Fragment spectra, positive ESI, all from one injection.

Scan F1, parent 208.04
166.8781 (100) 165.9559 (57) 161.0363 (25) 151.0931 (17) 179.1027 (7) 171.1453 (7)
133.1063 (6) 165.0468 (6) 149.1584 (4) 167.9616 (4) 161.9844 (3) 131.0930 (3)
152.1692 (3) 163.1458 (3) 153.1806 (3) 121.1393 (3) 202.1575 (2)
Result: Reads as inorganic or metal-containing ion. This scan alone may not settle the call. Estimated probability 0.76. Retention 20.4 min.

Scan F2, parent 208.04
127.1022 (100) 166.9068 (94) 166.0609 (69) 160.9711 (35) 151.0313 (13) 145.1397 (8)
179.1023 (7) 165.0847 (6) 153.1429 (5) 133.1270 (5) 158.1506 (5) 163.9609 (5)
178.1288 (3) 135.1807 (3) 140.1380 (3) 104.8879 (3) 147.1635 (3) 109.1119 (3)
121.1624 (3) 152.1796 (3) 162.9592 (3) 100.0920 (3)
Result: Reads as inorganic or metal-containing ion. This scan alone may not settle the call. Estimated probability 0.74. Retention 20.4 min.

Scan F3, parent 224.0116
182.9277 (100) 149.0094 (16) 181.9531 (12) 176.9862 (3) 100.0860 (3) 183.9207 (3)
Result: Reads as inorganic or metal-containing ion. This scan alone may not settle the call. Estimated probability 0.76. Retention 20.4 min.

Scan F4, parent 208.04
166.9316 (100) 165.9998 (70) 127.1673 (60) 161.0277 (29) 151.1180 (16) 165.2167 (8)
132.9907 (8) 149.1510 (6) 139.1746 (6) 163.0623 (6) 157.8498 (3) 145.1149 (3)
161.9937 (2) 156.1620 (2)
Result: Reads as inorganic or metal-containing ion. This scan alone may not settle the call. Estimated probability 0.76. Retention 20.4 min.

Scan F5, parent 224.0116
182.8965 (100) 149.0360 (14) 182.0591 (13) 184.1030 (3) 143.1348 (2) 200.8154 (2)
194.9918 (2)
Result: Reads as inorganic or metal-containing ion. This scan alone may not settle the call. Estimated probability 0.78. Retention 20.4 min.

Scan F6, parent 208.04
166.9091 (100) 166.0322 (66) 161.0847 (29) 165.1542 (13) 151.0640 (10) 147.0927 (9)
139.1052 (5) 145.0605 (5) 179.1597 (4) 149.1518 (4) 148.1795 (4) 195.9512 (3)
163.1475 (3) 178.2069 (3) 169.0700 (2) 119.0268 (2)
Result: Reads as inorganic or metal-containing ion. This scan alone may not settle the call. Estimated probability 0.76. Retention 20.5 min.

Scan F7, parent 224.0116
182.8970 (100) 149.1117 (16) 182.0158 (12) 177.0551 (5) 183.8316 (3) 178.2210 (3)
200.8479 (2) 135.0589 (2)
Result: Reads as inorganic or metal-containing ion. This scan alone may not settle the call. Estimated probability 0.77. Retention 20.5 min.

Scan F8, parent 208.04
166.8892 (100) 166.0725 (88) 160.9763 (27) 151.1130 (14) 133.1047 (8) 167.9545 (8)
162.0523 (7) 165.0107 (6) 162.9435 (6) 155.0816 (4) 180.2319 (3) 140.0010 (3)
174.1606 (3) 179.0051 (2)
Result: Reads as inorganic or metal-containing ion. This scan alone may not settle the call. Estimated probability 0.78. Retention 20.5 min.

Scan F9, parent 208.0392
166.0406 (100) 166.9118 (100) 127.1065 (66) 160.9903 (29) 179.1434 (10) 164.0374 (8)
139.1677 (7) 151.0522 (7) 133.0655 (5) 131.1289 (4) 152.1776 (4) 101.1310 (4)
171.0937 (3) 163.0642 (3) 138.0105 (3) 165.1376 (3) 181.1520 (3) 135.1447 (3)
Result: Reads as inorganic or metal-containing ion. This scan alone may not settle the call. Estimated probability 0.75. Retention 20.5 min.

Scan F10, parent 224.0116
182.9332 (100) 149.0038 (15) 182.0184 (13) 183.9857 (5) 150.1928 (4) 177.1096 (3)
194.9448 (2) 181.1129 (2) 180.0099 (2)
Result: Reads as inorganic or metal-containing ion. This scan alone may not settle the call. Estimated probability 0.77. Retention 20.5 min.

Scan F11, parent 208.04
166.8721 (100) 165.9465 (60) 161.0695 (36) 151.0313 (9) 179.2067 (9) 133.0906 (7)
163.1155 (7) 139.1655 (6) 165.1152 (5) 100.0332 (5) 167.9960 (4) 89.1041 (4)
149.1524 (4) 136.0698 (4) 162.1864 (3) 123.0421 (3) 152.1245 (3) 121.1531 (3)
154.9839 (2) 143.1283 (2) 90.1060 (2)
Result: Reads as inorganic or metal-containing ion. This scan alone may not settle the call. Estimated probability 0.78. Retention 20.5 min.

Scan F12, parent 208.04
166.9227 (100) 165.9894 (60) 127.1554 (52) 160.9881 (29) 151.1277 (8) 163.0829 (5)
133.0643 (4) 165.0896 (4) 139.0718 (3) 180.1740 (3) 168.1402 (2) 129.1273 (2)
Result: Reads as inorganic or metal-containing ion. This scan alone may not settle the call. Estimated probability 0.74. Retention 20.5 min.

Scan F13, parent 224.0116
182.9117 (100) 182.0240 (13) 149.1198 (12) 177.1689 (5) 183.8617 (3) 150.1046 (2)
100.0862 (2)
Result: Reads as inorganic or metal-containing ion. This scan alone may not settle the call. Estimated probability 0.75. Retention 20.5 min.

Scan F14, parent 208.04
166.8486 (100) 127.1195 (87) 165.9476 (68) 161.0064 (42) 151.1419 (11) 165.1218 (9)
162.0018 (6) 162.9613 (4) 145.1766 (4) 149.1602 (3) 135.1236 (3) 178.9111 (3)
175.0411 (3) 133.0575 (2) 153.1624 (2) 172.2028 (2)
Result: Reads as inorganic or metal-containing ion. This scan alone may not settle the call. Estimated probability 0.78. Retention 20.6 min.

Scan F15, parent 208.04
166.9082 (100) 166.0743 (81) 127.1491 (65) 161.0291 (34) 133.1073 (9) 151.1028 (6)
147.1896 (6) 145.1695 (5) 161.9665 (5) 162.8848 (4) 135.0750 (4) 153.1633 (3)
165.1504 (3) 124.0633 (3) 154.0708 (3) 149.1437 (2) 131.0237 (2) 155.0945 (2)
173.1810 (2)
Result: Reads as inorganic or metal-containing ion. This scan alone may not settle the call. Estimated probability 0.78. Retention 20.6 min.

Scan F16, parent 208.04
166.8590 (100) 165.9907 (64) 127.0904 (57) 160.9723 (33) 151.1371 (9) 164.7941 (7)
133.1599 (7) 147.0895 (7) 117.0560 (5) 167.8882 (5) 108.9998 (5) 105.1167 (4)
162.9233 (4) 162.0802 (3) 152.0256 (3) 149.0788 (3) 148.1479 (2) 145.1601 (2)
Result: Reads as inorganic or metal-containing ion. This scan alone may not settle the call. Estimated probability 0.76. Retention 20.6 min.

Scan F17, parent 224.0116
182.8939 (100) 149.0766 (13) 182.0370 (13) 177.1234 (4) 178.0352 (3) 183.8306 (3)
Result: Reads as inorganic or metal-containing ion. This scan alone may not settle the call. Estimated probability 0.76. Retention 20.6 min.

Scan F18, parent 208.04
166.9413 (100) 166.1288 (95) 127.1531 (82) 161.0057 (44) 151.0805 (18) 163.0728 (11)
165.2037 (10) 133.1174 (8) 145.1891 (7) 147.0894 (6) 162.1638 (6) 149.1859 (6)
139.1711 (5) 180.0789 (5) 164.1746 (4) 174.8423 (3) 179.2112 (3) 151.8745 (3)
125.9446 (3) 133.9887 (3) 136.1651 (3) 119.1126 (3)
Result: Reads as inorganic or metal-containing ion. This scan alone may not settle the call. Estimated probability 0.76. Retention 20.6 min.

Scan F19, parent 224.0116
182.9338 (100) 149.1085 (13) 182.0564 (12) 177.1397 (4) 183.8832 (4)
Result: Reads as inorganic or metal-containing ion. This scan alone may not settle the call. Estimated probability 0.77. Retention 20.6 min.

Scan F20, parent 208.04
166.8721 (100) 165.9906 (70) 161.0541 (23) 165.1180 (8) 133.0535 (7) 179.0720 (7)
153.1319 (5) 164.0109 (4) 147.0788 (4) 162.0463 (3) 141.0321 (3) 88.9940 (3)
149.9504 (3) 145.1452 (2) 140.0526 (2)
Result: Reads as inorganic or metal-containing ion. This scan alone may not settle the call. Estimated probability 0.71. Retention 20.6 min.

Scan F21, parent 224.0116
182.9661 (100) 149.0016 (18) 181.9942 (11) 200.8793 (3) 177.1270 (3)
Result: Reads as inorganic or metal-containing ion. This scan alone may not settle the call. Estimated probability 0.75. Retention 20.7 min.

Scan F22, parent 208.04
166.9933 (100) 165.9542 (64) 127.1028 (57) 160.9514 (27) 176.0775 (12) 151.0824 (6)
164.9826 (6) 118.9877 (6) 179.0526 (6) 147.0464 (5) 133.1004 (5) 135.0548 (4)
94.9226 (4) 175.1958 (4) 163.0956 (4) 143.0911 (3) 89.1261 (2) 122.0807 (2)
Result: Reads as inorganic or metal-containing ion. This scan alone may not settle the call. Estimated probability 0.76. Retention 20.7 min.

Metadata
Source: Thalassiosira pseudonana
Mass spectrometer: Thermo Scientific LTQ FT Ultra
Study design: The study characterizes dissolved organic matter produced by the diatom Thalassiosira pseudonana using untargeted metabolomics. It profiles both intracellular (endo) and extracellular (exo) metabolites.
Preparation in this study: Extracts reconstituted in 90:10 water:acetonitrile; reverse-phase Synergi Fusion-RP column; LTQ FT Ultra, ESI positive, m/z 100-1000.
Extract: 90:10 water:acetonitrile
Method: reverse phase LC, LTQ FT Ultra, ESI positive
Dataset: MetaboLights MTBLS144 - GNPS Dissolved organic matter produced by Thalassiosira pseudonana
